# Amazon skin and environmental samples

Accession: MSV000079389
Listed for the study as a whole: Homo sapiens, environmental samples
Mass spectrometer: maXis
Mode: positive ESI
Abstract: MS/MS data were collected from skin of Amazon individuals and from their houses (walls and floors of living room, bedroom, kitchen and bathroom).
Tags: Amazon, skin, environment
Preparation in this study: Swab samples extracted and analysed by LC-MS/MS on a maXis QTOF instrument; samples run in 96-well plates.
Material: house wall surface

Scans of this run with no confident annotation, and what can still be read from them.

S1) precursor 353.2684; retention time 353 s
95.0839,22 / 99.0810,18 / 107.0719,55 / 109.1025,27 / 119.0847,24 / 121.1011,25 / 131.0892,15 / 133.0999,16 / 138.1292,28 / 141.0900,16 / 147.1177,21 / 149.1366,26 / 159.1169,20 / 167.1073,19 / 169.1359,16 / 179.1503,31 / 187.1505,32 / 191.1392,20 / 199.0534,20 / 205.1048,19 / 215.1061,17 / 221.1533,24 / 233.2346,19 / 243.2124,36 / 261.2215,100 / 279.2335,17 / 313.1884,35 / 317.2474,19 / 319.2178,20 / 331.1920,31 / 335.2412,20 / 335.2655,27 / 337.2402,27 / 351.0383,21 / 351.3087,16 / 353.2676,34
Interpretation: Best ion formula, uncertain: C21H37O4+. A better scan would help confirm this. Much of the strong signal is not assigned to this ion.

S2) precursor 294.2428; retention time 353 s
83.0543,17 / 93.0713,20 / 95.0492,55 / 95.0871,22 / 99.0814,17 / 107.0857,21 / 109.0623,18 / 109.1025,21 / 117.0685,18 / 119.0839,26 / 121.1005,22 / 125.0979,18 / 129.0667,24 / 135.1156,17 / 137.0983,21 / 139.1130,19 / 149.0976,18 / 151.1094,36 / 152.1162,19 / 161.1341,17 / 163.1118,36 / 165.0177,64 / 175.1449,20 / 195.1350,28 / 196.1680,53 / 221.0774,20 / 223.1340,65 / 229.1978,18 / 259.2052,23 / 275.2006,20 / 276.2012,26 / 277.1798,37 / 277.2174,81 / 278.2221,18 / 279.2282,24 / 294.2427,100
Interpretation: Composition C18H32NO2+; not identified further.

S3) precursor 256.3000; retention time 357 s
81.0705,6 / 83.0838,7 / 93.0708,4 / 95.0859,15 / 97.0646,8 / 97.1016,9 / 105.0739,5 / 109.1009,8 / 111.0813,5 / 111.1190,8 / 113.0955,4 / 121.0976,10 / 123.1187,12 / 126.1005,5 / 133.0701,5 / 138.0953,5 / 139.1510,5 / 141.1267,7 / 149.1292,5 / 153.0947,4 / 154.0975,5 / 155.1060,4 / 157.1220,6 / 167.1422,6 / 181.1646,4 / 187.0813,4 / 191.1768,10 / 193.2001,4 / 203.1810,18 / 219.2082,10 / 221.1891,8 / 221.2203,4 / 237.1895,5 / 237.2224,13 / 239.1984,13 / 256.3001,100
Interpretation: Best ion formula, uncertain: C17H38N+. The call may need more than this one scan.
